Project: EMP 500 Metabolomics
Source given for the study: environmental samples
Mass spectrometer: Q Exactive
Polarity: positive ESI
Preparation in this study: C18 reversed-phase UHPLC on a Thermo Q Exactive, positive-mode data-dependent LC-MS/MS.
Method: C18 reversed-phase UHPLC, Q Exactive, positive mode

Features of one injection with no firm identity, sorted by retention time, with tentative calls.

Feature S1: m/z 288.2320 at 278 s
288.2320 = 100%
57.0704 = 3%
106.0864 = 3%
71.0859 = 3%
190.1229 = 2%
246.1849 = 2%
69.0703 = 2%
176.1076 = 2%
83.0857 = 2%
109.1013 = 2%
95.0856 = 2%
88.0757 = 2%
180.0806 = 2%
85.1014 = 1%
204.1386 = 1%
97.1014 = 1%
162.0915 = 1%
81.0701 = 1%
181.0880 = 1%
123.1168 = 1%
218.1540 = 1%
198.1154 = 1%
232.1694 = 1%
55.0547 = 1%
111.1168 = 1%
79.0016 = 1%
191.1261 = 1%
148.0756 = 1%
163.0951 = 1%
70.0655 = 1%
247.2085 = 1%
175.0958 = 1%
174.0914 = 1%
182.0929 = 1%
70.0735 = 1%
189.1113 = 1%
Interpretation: Precursor loses C3H6 to 246.1849, C4H8 to 232.1694. Small ions: 123.1168 C9H15+, 111.1168 C8H15+, 109.1013 C8H13+, 97.1014 C7H13+, 95.0856 C7H11+, 88.0757 C4H10NO+, 85.1014 C6H13+, 83.0857 C6H11+, 81.0701 C6H9+, 71.0859 C5H11+, 70.0655 C4H8N+, 69.0703 C5H9+, 57.0704 C4H9+, 55.0547 C4H7+. Often a marker: 70.0655 (proline immonium); isomers are possible.

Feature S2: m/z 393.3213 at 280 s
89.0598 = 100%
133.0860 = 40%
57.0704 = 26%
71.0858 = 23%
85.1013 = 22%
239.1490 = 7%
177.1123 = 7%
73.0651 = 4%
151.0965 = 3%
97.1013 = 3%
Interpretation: [M+H]+ of C21H44O6; probably 2-[2-[2-[2-(2-undecoxyethoxy)ethoxy]ethoxy]ethoxy]ethanol, CCCCCCCCCCCOCCOCCOCCOCCOCCO or a near isomer. (p = 0.71).
Peak formulas, by exact mass: 239.1490 = C10H23O6+ (loss of C11H22); 85.1013 = C6H13+; 71.0858 = C5H11+; 57.0704 = C4H9+
Possible structures for C21H44O6 [M+H]+ (probability): 2-[2-[2-[2-(2-undecoxyethoxy)ethoxy]ethoxy]ethoxy]ethanol, CCCCCCCCCCCOCCOCCOCCOCCOCCO 71%; none of these 29%

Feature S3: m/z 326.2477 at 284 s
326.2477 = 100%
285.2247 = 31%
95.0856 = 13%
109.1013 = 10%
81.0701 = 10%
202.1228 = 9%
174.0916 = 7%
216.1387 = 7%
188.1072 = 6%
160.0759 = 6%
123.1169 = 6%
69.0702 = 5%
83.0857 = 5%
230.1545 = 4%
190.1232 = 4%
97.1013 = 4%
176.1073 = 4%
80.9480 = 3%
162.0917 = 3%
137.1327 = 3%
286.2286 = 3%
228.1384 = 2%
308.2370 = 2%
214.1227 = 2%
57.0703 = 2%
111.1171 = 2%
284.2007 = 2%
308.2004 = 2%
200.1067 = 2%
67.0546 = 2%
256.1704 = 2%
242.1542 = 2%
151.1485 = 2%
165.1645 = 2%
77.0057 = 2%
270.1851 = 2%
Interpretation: Tentative composition C22H32NO+. (p = 0.89).
Peak formulas, by exact mass: 326.2477 = precursor; 308.2370 = C22H30N+ (loss of H2O); 284.2007 = C19H26NO+ (loss of C3H6); 270.1851 = C18H24NO+ (loss of C4H8); 256.1704 = C17H22NO+ (loss of C5H10); 242.1542 = C16H20NO+ (loss of C6H12); 230.1545 = C15H20NO+ (loss of C7H12); 228.1384 = C15H18NO+ (loss of C7H14); 216.1387 = C14H18NO+ (loss of C8H14); 214.1227 = C14H16NO+ (loss of C8H16); 202.1228 = C13H16NO+ (loss of C9H16); 200.1067 = C13H14NO+ (loss of C9H18); 190.1232 = C12H16NO+ (loss of C10H16); 188.1072 = C12H14NO+ (loss of C10H18); 176.1073 = C11H14NO+ (loss of C11H18); 174.0916 = C11H12NO+ (loss of C11H20); 165.1645 = C12H21+ (loss of C10H11NO); 162.0917 = C10H12NO+ (loss of C12H20); 160.0759 = C10H10NO+ (loss of C12H22); 151.1485 = C11H19+ (loss of C11H13NO); 137.1327 = C10H17+ (loss of C12H15NO); 123.1169 = C9H15+; 111.1171 = C8H15+; 109.1013 = C8H13+; 97.1013 = C7H13+; 95.0856 = C7H11+; 83.0857 = C6H11+; 81.0701 = C6H9+; 69.0702 = C5H9+; 67.0546 = C5H7+; 57.0703 = C4H9+

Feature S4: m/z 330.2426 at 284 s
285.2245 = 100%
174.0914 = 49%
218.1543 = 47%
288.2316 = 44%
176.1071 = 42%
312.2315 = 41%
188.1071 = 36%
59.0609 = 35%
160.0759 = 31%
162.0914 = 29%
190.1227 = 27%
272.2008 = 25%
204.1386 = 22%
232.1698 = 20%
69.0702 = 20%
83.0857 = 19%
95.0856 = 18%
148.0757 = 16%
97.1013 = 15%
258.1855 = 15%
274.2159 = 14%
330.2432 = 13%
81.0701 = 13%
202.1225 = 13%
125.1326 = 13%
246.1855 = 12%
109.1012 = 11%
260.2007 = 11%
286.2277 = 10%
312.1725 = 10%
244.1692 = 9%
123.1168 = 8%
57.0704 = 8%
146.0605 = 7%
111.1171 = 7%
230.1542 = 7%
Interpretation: C21H32NO2+; most likely C21H31NO2 as [M+H]+. No structure assigned. (p = 0.81).
Peak formulas, by exact mass: 330.2432 = precursor; 312.2315 = C21H30NO+ (loss of H2O); 288.2316 = C19H30NO+ (loss of C2H2O); 274.2159 = C18H28NO+ (loss of C3H4O); 272.2008 = C18H26NO+ (loss of C3H6O); 260.2007 = C17H26NO+ (loss of C4H6O); 258.1855 = C17H24NO+ (loss of C4H8O); 246.1855 = C16H24NO+ (loss of C5H8O); 244.1692 = C16H22NO+ (loss of C5H10O); 232.1698 = C15H22NO+ (loss of C6H10O); 230.1542 = C15H20NO+ (loss of C6H12O); 218.1543 = C14H20NO+ (loss of C7H12O); 204.1386 = C13H18NO+ (loss of C8H14O); 202.1225 = C13H16NO+ (loss of C8H16O); 190.1227 = C12H16NO+ (loss of C9H16O); 188.1071 = C12H14NO+ (loss of C9H18O); 176.1071 = C11H14NO+ (loss of C10H18O); 174.0914 = C11H12NO+ (loss of C10H20O); 162.0914 = C10H12NO+ (loss of C11H20O); 160.0759 = C10H10NO+ (loss of C11H22O); 148.0757 = C9H10NO+ (loss of C12H22O); 146.0605 = C9H8NO+ (loss of C12H24O); 125.1326 = C9H17+; 123.1168 = C9H15+; 111.1171 = C8H15+; 109.1012 = C8H13+; 97.1013 = C7H13+; 95.0856 = C7H11+; 83.0857 = C6H11+; 81.0701 = C6H9+; 69.0702 = C5H9+; 57.0704 = C4H9+

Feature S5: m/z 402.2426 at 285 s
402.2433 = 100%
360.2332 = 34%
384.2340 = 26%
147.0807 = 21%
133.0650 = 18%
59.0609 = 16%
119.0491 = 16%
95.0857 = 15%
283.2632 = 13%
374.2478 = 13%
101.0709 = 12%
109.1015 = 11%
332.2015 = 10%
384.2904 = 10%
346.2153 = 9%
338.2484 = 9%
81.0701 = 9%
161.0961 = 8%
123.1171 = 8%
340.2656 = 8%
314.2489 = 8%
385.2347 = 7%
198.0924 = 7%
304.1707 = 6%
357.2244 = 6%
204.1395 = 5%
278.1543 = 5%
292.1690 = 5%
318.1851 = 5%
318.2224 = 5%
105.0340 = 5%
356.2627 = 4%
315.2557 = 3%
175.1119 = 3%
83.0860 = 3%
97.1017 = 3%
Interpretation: Tentative composition C27H32NO2+. This scan alone may not settle the call. (p = 0.77).
Peak formulas, by exact mass: 402.2433 = precursor; 384.2340 = C27H30NO+ (loss of H2O); 374.2478 = C26H32NO+ (loss of CO); 360.2332 = C25H30NO+ (loss of C2H2O); 357.2244 = C26H29O+ (loss of CH3NO); 346.2153 = C24H28NO+ (loss of C3H4O); 332.2015 = C23H26NO+ (loss of C4H6O); 318.2224 = C23H28N+ (loss of C4H4O2); 318.1851 = C22H24NO+ (loss of C5H8O); 304.1707 = C21H22NO+ (loss of C6H10O); 292.1690 = C20H22NO+ (loss of C7H10O); 278.1543 = C19H20NO+ (loss of C8H12O); 204.1395 = C13H18NO+ (loss of C14H14O); 198.0924 = C13H12NO+; 175.1119 = C12H15O+; 161.0961 = C11H13O+; 147.0807 = C10H11O+; 133.0650 = C9H9O+; 123.1171 = C9H15+; 119.0491 = C8H7O+; 109.1015 = C8H13+; 105.0340 = C7H5O+; 97.1017 = C7H13+; 95.0857 = C7H11+; 83.0860 = C6H11+; 81.0701 = C6H9+

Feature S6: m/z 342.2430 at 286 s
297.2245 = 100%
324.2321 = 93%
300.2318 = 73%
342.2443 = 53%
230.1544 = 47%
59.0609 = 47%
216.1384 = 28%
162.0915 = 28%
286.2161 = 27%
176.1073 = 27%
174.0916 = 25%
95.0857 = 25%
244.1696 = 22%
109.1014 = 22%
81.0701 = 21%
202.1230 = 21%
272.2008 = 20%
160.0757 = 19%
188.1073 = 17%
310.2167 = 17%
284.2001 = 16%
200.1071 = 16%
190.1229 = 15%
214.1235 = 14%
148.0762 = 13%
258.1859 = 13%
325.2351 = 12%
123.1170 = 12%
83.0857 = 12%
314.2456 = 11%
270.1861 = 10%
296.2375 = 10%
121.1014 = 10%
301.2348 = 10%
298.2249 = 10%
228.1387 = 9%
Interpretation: C22H32NO2+; most likely C22H31NO2 as [M+H]+. No structure assigned. (p = 0.85).
Peak formulas, by exact mass: 342.2443 = precursor; 324.2321 = C22H30NO+ (loss of H2O); 310.2167 = C21H28NO+ (loss of CH4O); 300.2318 = C20H30NO+ (loss of C2H2O); 296.2375 = C21H30N+ (loss of CH2O2); 286.2161 = C19H28NO+ (loss of C3H4O); 284.2001 = C19H26NO+ (loss of C3H6O); 272.2008 = C18H26NO+ (loss of C4H6O); 270.1861 = C18H24NO+ (loss of C4H8O); 258.1859 = C17H24NO+ (loss of C5H8O); 244.1696 = C16H22NO+ (loss of C6H10O); 230.1544 = C15H20NO+ (loss of C7H12O); 228.1387 = C15H18NO+ (loss of C7H14O); 216.1384 = C14H18NO+ (loss of C8H14O); 214.1235 = C14H16NO+ (loss of C8H16O); 202.1230 = C13H16NO+ (loss of C9H16O); 200.1071 = C13H14NO+ (loss of C9H18O); 190.1229 = C12H16NO+ (loss of C10H16O); 188.1073 = C12H14NO+ (loss of C10H18O); 176.1073 = C11H14NO+ (loss of C11H18O); 174.0916 = C11H12NO+ (loss of C11H20O); 162.0915 = C10H12NO+ (loss of C12H20O); 160.0757 = C10H10NO+ (loss of C12H22O); 148.0762 = C9H10NO+ (loss of C13H22O); 123.1170 = C9H15+; 121.1014 = C9H13+; 109.1014 = C8H13+; 95.0857 = C7H11+; 83.0857 = C6H11+; 81.0701 = C6H9+

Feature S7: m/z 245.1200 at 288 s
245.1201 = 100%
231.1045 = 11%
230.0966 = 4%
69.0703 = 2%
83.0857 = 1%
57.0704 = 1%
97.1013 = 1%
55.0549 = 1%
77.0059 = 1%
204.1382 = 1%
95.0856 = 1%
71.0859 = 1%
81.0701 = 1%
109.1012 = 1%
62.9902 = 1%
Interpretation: Formula candidates: C12H21O3S+ 0.69. If C12H21O3S+: main product ions: 231.1045 C11H19O3S+, 109.1012 C8H13+, 97.1013 C7H13+, 95.0856 C7H11+, 83.0857 C6H11+, 81.0701 C6H9+, 77.0059 C2H5OS+, 71.0859 C5H11+, 69.0703 C5H9+, 62.9902 CH3OS+, 57.0704 C4H9+, 55.0549 C4H7+.

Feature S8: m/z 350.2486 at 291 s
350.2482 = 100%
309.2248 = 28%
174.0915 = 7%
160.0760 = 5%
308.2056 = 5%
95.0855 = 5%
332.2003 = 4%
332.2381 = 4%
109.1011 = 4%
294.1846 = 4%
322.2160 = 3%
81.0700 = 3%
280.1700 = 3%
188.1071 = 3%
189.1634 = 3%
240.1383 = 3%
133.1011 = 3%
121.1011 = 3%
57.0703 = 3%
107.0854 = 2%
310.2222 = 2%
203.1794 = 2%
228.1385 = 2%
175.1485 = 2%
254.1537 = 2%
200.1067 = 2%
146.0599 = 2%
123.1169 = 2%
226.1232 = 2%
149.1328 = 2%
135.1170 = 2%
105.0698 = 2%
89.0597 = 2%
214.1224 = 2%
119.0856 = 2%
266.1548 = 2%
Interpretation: Precursor loses H2O to 332.2381, C2H4 to 322.2160, C4H8 to 294.1846. Small ions: 149.1328 C11H17+, 135.1170 C10H15+, 133.1011 C10H13+, 123.1169 C9H15+, 121.1011 C9H13+, 119.0856 C9H11+, 109.1011 C8H13+, 107.0854 C8H11+, 105.0698 C8H9+, 95.0855 C7H11+, 89.0597 C4H9O2+, 81.0700 C6H9+, 57.0703 C4H9+.

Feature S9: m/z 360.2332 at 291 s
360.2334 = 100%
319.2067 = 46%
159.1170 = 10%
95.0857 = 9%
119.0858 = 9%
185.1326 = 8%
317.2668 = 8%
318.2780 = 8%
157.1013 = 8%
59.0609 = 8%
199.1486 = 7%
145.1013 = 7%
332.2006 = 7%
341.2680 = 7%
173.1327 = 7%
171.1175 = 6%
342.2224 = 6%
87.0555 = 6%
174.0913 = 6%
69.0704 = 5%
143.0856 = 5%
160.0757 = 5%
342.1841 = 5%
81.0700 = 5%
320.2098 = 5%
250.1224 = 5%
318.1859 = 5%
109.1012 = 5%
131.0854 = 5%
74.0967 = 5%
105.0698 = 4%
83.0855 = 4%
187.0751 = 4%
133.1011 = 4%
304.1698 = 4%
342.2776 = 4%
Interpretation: Tentative composition C25H30NO+. This scan alone may not settle the call. (p = 0.77).
Peak formulas, by exact mass: 360.2334 = precursor; 342.2224 = C25H28N+ (loss of H2O); 332.2006 = C23H26NO+ (loss of C2H4); 319.2067 = C23H27O+ (loss of C2H3N); 318.1859 = C22H24NO+ (loss of C3H6); 304.1698 = C21H22NO+ (loss of C4H8); 250.1224 = C17H16NO+ (loss of C8H14); 199.1486 = C15H19+ (loss of C10H11NO); 185.1326 = C14H17+ (loss of C11H13NO); 174.0913 = C11H12NO+ (loss of C14H18); 173.1327 = C13H17+ (loss of C12H13NO); 171.1175 = C13H15+ (loss of C12H15NO); 160.0757 = C10H10NO+; 159.1170 = C12H15+; 157.1013 = C12H13+; 145.1013 = C11H13+; 143.0856 = C11H11+; 133.1011 = C10H13+; 131.0854 = C10H11+; 119.0858 = C9H11+; 109.1012 = C8H13+; 105.0698 = C8H9+; 95.0857 = C7H11+; 83.0855 = C6H11+; 81.0700 = C6H9+; 74.0967 = C4H12N+; 69.0704 = C5H9+

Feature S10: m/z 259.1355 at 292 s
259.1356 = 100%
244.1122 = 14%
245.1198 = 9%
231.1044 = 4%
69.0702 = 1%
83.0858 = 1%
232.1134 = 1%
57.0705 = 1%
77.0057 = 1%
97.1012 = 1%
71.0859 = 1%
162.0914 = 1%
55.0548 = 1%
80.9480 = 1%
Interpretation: Precursor loses C2H4 to 231.1044. Formula candidates: C13H23O3S+ 0.68. If C13H23O3S+: fragment formulas: 245.1198 C12H21O3S+, 231.1044 C11H19O3S+, 97.1012 C7H13+, 83.0858 C6H11+, 77.0057 C2H5OS+, 71.0859 C5H11+, 69.0702 C5H9+, 57.0705 C4H9+.

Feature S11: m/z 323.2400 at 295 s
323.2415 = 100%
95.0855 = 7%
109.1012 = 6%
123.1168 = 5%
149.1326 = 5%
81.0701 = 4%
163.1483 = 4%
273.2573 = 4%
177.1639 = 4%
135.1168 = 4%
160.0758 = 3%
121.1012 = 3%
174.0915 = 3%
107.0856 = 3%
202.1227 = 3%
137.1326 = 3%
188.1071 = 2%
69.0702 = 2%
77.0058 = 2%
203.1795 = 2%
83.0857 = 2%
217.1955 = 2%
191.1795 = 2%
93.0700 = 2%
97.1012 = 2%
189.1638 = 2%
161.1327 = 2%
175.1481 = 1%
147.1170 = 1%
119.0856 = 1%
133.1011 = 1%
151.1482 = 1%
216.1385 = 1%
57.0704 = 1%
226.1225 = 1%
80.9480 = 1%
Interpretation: Small ions: 163.1483 C12H19+, 161.1327 C12H17+, 151.1482 C11H19+, 149.1326 C11H17+, 147.1170 C11H15+, 137.1326 C10H17+, 135.1168 C10H15+, 133.1011 C10H13+, 123.1168 C9H15+, 121.1012 C9H13+, 119.0856 C9H11+, 109.1012 C8H13+, 107.0856 C8H11+, 97.1012 C7H13+, 95.0855 C7H11+, 93.0700 C7H9+, 83.0857 C6H11+, 81.0701 C6H9+, 69.0702 C5H9+, 57.0704 C4H9+. Formula candidates: C20H35OS+ 0.20.

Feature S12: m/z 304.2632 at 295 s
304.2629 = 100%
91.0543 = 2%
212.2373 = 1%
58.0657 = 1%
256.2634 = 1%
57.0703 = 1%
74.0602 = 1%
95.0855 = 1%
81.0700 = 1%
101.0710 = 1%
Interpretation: C20H34NO+; most likely C20H33NO as [M+H]+. No structure assigned. (p = 0.72).
Peak formulas, by exact mass: 304.2629 = precursor; 212.2373 = C14H30N+ (loss of C6H4O); 95.0855 = C7H11+; 91.0543 = C7H7+; 81.0700 = C6H9+; 74.0602 = C3H8NO+; 58.0657 = C3H8N+; 57.0703 = C4H9+
Possible structures for C20H33NO [M+H]+ (probability): CCC1(C)CC(CCNCc2ccccc2)(C(C)C)CCO1 46%; 2-amino-1-phenyltetradec-6-en-3-ol, CCCCCCCC=CCCC(O)C(N)Cc1ccccc1 4%; none of these 50%

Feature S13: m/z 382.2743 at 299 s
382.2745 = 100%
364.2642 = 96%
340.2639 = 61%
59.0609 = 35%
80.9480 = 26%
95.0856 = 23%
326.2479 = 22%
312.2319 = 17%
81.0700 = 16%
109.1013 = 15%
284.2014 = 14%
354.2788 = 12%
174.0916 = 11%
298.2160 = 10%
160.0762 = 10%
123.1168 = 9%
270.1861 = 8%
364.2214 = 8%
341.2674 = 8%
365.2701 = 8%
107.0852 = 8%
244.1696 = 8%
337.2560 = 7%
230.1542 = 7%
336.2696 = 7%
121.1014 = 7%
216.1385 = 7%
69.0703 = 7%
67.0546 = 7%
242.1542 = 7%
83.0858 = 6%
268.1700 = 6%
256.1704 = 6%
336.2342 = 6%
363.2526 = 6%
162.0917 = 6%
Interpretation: C25H36NO2+; most likely C25H35NO2 as [M+H]+. No structure assigned. (p = 0.71).
Peak formulas, by exact mass: 382.2745 = precursor; 364.2642 = C25H34NO+ (loss of H2O); 354.2788 = C24H36NO+ (loss of CO); 340.2639 = C23H34NO+ (loss of C2H2O); 336.2696 = C24H34N+ (loss of CH2O2); 336.2342 = C23H30NO+ (loss of C2H6O); 326.2479 = C22H32NO+ (loss of C3H4O); 312.2319 = C21H30NO+ (loss of C4H6O); 298.2160 = C20H28NO+ (loss of C5H8O); 284.2014 = C19H26NO+ (loss of C6H10O); 270.1861 = C18H24NO+ (loss of C7H12O); 268.1700 = C18H22NO+ (loss of C7H14O); 256.1704 = C17H22NO+ (loss of C8H14O); 244.1696 = C16H22NO+ (loss of C9H14O); 242.1542 = C16H20NO+ (loss of C9H16O); 230.1542 = C15H20NO+ (loss of C10H16O); 216.1385 = C14H18NO+ (loss of C11H18O); 174.0916 = C11H12NO+; 162.0917 = C10H12NO+; 160.0762 = C10H10NO+; 123.1168 = C9H15+; 121.1014 = C9H13+; 109.1013 = C8H13+; 107.0852 = C8H11+; 95.0856 = C7H11+; 83.0858 = C6H11+; 81.0700 = C6H9+; 69.0703 = C5H9+; 67.0546 = C5H7+

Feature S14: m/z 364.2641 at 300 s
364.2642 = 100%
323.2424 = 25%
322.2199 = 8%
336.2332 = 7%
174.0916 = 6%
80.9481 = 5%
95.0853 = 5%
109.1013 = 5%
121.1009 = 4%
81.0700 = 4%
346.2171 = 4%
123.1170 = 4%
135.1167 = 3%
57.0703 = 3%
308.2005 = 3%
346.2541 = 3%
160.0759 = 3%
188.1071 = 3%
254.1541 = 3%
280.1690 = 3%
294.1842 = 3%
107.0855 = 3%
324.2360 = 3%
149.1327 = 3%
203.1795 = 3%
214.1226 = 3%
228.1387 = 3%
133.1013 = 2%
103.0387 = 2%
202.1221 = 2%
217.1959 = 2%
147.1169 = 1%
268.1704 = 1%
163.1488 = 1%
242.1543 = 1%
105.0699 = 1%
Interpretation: Ion formula C25H34NO+; adduct and structure open. Another ion of the same compound would help confirm this. (p = 0.93).
Peak formulas, by exact mass: 364.2642 = precursor; 346.2541 = C25H32N+ (loss of H2O); 336.2332 = C23H30NO+ (loss of C2H4); 308.2005 = C21H26NO+ (loss of C4H8); 294.1842 = C20H24NO+ (loss of C5H10); 280.1690 = C19H22NO+ (loss of C6H12); 268.1704 = C18H22NO+ (loss of C7H12); 254.1541 = C17H20NO+ (loss of C8H14); 242.1543 = C16H20NO+ (loss of C9H14); 228.1387 = C15H18NO+ (loss of C10H16); 217.1959 = C16H25+ (loss of C9H9NO); 214.1226 = C14H16NO+ (loss of C11H18); 203.1795 = C15H23+ (loss of C10H11NO); 202.1221 = C13H16NO+ (loss of C12H18); 188.1071 = C12H14NO+ (loss of C13H20); 174.0916 = C11H12NO+ (loss of C14H22); 163.1488 = C12H19+; 160.0759 = C10H10NO+; 149.1327 = C11H17+; 147.1169 = C11H15+; 135.1167 = C10H15+; 133.1013 = C10H13+; 123.1170 = C9H15+; 121.1009 = C9H13+; 109.1013 = C8H13+; 107.0855 = C8H11+; 105.0699 = C8H9+; 95.0853 = C7H11+; 81.0700 = C6H9+; 57.0703 = C4H9+

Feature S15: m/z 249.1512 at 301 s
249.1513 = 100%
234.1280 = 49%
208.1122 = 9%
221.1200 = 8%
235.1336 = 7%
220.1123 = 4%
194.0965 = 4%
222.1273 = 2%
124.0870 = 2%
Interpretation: Precursor loses C2H4 to 221.1200. Formula candidates: C12H25O3S+ 0.13.
